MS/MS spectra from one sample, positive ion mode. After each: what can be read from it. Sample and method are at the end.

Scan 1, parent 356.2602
# over 33%
98.0963 [C6H12N+]
# 8 to 33%
69.0696 [C5H9+] 86.0956 [C5H12N+] 155.1190 183.1841 [C11H23N2+]
# up to 8%
84.0789 99.0550 [C4H7N2O+] 99.0990 100.1107 [C6H14N+] 102.0912 127.1199 184.1914 211.1801 [C12H23N2O+] 243.1711
What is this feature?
Ion formula probably C18H34N3O4+. It comes off at 216 s.

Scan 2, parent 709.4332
# over 33%
89.0590 [C4H9O2+] 133.0857 [C6H13O3+]
# 8 to 33%
145.0866 [C7H13O3+] 177.1110 [C8H17O4+] 178.1152
# up to 8%
87.0452 [C4H7O2+] 101.0590 [C5H9O2+] 134.0881 171.0979 175.0947 179.1227 189.1107 [C9H17O4+] 221.1390 [C10H21O5+] 277.1604
Annotation?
Ion formula probably C31H65O17+. It comes off at 206 s.

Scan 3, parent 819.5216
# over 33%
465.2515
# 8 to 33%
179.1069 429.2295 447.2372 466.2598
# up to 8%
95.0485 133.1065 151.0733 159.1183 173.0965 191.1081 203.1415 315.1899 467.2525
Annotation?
Ion formula probably C48H76KO8+. Another ion of the same compound would help confirm this. It comes off at 332 s.

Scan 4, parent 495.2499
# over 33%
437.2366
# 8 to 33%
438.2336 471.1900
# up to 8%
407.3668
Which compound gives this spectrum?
Ion formula probably C26H36N2NaO6+. Another ion of the same compound would help confirm this. It comes off at 189 s.

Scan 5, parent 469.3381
# over 33%
469.3311 [C30H45O4+ (precursor)]
# 8 to 33%
95.0865 [C7H11+] 109.1002 [C8H13+] 173.1296 [C13H17+] 175.1490 [C13H19+] 205.1583 [C14H21O+] 217.1574 [C15H21O+] 233.1557 235.1701 [C15H23O2+] 271.2088 317.2131 [C20H29O3+] 339.2185 405.3155 [C29H41O+] 423.3271 [C29H43O2+]
Best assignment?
Ion formula probably C30H45O4+. This scan alone may not settle the call. It comes off at 429 s.

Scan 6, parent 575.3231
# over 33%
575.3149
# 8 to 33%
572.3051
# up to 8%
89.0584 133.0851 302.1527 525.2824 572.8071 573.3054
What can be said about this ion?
Ion formula probably C28H48KN4O6+. Another ion of the same compound would help confirm this. It comes off at 233 s.

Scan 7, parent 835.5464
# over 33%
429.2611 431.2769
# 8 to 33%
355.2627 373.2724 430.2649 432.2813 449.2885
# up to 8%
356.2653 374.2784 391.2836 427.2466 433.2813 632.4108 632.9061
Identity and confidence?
Ion formula probably C48H76NaO10+. It comes off at 273 s.

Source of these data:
Species: Homo sapiens
MS platform: maXis
Preparation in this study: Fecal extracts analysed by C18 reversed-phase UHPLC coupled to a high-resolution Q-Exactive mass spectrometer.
Clinical group: Crohn's disease
Material: feces
Data set: IBD Severity Part 2 Human Samples
Repository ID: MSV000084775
